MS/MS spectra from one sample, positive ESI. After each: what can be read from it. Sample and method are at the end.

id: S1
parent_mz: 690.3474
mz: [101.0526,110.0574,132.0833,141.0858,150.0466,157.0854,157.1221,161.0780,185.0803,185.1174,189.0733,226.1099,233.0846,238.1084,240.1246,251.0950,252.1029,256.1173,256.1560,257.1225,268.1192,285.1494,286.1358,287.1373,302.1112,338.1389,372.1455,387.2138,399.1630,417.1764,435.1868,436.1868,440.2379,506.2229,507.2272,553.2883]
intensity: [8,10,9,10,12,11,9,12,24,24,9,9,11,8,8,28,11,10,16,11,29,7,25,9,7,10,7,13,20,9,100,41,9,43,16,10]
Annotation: Ranked ion formulas (unconfirmed): C36H52NO12+ (score 0.19, explains 93%). RT 196 s.

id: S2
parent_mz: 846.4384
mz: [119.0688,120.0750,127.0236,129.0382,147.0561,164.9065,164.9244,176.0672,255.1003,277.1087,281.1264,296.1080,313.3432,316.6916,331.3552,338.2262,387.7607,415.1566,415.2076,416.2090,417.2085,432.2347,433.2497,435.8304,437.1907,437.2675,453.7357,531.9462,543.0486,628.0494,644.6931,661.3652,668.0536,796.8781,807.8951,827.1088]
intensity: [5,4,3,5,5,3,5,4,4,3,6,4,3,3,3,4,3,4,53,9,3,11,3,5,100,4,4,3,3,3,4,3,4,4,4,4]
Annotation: Ion formula probably C48H64NO12+. This ion alone may not settle the call. Estimated probability 0.71. RT 367 s.
Fragment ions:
- 437.1907 = C33H25O+
- 415.2076 = C31H27O+
- 296.1080 = C21H14NO+
- 255.1003 = C16H15O3+

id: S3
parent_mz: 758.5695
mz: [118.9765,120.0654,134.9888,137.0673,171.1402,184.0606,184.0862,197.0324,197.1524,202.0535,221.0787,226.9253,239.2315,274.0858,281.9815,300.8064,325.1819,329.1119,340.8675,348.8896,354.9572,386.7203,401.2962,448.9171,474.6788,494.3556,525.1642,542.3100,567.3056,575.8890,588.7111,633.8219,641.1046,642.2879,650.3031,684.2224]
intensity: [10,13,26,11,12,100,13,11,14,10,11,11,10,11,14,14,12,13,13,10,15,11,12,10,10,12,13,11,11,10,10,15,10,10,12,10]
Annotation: Ion formula probably C42H81NO8P+. RT 390 s.

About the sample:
Organism or sample type: Homo sapiens
MS platform: maXis
Method: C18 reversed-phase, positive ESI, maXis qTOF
Material: sputum
Dataset: Cross Sectional CF Sputum Samples
Keywords: cystic fibrosis, sputum
